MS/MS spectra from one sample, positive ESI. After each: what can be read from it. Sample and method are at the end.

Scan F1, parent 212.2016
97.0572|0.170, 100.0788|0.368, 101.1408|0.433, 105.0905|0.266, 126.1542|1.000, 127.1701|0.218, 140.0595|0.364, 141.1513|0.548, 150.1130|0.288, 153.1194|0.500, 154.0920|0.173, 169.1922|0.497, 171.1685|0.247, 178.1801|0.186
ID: Tentative composition C13H26NO+. Some main peaks are unassigned, so the spectrum may be mixed. RT = 27.7 min

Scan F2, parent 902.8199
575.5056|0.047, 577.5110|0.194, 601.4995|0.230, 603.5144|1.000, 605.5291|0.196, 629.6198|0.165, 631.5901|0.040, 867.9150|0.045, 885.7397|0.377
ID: Tentative composition C57H108NO6+. Some main peaks are unassigned, so the spectrum may be mixed. RT = 28.4 min

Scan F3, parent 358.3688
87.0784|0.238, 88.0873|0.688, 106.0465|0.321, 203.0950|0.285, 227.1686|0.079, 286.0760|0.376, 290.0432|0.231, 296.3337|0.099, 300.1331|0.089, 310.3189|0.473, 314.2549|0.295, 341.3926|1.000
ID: Ion formula C22H48NO2+; adduct and structure open. This scan alone may not settle the call. Some main peaks are unassigned, so the spectrum may be mixed. RT = 28.1 min

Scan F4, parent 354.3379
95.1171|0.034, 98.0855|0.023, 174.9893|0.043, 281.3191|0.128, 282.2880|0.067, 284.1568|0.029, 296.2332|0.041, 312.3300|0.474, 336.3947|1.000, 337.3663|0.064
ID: Tentative composition C22H44NO2+. This scan alone may not settle the call. Some main peaks are unassigned, so the spectrum may be mixed. RT = 28.2 min

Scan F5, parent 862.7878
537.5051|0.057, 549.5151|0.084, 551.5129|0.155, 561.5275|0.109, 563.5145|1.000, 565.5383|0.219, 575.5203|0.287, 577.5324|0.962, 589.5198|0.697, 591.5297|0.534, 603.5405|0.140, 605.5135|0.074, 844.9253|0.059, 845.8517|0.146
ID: Ion formula C54H104NO6+; adduct and structure open. RT = 28.2 min

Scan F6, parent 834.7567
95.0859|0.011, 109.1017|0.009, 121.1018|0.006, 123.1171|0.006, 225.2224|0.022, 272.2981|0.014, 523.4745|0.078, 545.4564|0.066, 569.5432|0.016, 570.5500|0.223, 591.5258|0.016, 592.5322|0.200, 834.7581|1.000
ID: Tentative composition C52H100NO6+. This scan alone may not settle the call. RT = 27.9 min

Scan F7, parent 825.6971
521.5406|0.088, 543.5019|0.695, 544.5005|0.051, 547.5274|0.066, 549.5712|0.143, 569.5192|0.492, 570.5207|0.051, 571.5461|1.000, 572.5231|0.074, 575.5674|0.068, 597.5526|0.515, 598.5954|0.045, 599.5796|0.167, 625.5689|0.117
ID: Ion formula C51H94NaO6+; adduct and structure open. This scan alone may not settle the call. RT = 27.3 min

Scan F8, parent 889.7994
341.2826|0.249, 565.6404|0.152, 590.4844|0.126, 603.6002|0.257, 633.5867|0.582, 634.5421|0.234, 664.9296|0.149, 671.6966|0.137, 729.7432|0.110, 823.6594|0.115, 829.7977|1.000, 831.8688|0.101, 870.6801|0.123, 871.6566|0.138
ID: Tentative composition C55H105N2O6+. This ion alone may not settle the call. RT = 27.9 min

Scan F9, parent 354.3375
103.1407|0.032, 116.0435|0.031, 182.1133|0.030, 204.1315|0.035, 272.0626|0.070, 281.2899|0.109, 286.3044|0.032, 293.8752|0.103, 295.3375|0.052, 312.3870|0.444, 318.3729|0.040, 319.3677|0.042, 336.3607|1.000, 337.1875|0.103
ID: Tentative composition C22H44NO2+. This scan alone may not settle the call. Some main peaks are unassigned, so the spectrum may be mixed. RT = 27.7 min

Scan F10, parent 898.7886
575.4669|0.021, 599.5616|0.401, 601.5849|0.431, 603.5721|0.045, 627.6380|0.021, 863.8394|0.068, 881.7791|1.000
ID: Tentative composition C57H104NO6+. RT = 27.5 min

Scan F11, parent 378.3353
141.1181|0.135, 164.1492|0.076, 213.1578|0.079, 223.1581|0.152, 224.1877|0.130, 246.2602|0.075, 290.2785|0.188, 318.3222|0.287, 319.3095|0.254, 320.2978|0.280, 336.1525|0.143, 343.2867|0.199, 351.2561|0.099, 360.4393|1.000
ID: Ion formula C22H45NNaO2+; adduct and structure open. This ion alone may not settle the call. Some main peaks are unassigned, so the spectrum may be mixed. RT = 27.7 min

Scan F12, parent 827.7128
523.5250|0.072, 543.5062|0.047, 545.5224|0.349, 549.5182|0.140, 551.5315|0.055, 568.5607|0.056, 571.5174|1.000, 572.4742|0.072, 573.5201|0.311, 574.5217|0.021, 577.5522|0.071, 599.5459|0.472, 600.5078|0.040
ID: Tentative composition C51H96NaO6+. This scan alone may not settle the call. Some main peaks are unassigned, so the spectrum may be mixed. RT = 27.9 min

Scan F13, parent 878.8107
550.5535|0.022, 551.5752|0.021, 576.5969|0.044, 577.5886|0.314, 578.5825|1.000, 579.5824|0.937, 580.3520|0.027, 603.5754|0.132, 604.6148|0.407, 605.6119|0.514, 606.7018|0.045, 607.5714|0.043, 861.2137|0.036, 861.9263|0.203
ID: Tentative composition C55H106NO6+. The selected precursor is its M+2 isotope peak. RT = 28.3 min

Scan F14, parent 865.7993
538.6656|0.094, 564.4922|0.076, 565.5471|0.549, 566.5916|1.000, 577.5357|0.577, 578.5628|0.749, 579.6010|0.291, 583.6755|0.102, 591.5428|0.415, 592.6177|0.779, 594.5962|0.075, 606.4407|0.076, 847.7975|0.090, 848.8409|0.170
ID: Tentative composition C53H105N2O6+. This scan alone may not settle the call. RT = 28.3 min

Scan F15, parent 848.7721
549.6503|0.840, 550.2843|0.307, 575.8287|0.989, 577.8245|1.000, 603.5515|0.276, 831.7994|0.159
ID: Ion formula C53H102NO6+; adduct and structure open. This scan alone may not settle the call. Some main peaks are unassigned, so the spectrum may be mixed. RT = 27.8 min

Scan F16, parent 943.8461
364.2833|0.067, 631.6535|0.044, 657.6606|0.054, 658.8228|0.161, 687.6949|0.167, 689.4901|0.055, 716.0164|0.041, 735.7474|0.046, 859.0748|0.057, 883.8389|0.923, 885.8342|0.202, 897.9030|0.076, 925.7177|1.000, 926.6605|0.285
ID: Tentative composition C59H111N2O6+. This ion alone may not settle the call. RT = 28.4 min

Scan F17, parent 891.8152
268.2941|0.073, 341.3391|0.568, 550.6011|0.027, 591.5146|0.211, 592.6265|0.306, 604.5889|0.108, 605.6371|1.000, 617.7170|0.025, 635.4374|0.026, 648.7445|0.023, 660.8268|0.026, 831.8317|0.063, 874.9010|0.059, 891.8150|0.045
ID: Tentative composition C55H107N2O6+. This ion alone may not settle the call. RT = 28.3 min

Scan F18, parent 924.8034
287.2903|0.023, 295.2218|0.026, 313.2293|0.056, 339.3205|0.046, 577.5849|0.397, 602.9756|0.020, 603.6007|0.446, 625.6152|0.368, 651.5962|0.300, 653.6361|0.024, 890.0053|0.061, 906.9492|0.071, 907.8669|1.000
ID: Ion formula C59H106NO6+; adduct and structure open. This scan alone may not settle the call. RT = 27.7 min

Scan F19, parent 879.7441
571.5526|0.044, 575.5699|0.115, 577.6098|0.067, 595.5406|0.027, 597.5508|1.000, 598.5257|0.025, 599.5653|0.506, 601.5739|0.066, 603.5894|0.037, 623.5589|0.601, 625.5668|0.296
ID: Ion formula C55H100NaO6+; adduct and structure open. This scan alone may not settle the call. RT = 27.9 min

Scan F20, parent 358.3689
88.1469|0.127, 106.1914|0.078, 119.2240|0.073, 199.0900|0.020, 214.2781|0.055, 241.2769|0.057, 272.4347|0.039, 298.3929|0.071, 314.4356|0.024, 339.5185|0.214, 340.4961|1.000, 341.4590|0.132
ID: Tentative composition C22H48NO2+. This scan alone may not settle the call. RT = 27.5 min

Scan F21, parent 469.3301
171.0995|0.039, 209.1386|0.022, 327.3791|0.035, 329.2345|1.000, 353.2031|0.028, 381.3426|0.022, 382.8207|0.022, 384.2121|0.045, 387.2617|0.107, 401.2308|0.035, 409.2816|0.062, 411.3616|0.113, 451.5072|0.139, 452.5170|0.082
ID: Tentative composition C28H46NaO4+. This scan alone may not settle the call. Some main peaks are unassigned, so the spectrum may be mixed. RT = 28.1 min

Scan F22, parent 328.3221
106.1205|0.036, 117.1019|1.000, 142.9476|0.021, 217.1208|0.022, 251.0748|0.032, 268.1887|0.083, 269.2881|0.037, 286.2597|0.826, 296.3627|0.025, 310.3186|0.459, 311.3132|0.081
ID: Tentative composition C20H42NO2+. Some main peaks are unassigned, so the spectrum may be mixed. RT = 27.5 min

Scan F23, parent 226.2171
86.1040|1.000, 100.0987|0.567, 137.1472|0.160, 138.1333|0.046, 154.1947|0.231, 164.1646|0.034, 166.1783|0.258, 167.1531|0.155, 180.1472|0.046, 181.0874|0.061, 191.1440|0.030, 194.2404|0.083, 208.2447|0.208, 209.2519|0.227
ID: Tentative composition C14H28NO+. This scan alone may not settle the call. Some main peaks are unassigned, so the spectrum may be mixed. RT = 27.7 min

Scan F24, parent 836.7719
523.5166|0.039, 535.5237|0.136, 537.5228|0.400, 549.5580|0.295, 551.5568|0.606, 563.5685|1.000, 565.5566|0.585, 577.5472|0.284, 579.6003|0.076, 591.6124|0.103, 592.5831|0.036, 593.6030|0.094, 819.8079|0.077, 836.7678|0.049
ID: Tentative composition C52H102NO6+. This scan alone may not settle the call. RT = 28.2 min

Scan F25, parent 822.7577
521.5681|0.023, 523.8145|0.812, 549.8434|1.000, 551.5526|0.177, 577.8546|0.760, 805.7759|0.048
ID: Tentative composition C51H100NO6+. This scan alone may not settle the call. Some main peaks are unassigned, so the spectrum may be mixed. RT = 27.8 min

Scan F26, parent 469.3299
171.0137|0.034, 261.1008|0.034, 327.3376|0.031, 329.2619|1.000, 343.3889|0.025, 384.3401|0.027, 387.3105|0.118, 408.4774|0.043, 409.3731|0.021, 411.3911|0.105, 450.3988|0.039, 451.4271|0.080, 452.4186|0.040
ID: Tentative composition C28H46NaO4+. This scan alone may not settle the call. Some main peaks are unassigned, so the spectrum may be mixed. RT = 27.5 min

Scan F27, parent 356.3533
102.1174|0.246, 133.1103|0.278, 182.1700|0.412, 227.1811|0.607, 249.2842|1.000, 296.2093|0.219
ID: Tentative composition C22H46NO2+. Some main peaks are unassigned, so the spectrum may be mixed. RT = 27.5 min

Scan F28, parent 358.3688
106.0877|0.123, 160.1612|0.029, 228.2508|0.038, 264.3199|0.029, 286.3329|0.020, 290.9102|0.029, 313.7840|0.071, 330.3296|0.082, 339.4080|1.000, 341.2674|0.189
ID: Tentative composition C22H48NO2+. RT = 27.7 min

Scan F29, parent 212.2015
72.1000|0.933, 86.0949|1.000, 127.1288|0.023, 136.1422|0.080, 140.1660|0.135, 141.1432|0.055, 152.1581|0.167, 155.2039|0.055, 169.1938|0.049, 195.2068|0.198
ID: Tentative composition C13H26NO+. This scan alone may not settle the call. Some main peaks are unassigned, so the spectrum may be mixed. RT = 28.1 min

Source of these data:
Organism: Homo sapiens
MS platform: LTQ Orbitrap Velos
Preparation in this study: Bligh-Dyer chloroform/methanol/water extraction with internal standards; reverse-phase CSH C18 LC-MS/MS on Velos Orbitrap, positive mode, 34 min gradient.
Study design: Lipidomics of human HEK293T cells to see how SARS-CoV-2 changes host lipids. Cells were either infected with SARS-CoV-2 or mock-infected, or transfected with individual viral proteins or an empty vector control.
Strain: HEK293T
Time: 48 h
Material: cells
Treatment: viral protein NSP9 plasmid
Project: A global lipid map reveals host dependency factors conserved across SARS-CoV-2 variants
Tags: SARS-CoV-2, coronavirus, COVID-19, lipidomics, triacylglycerol, lipid droplets
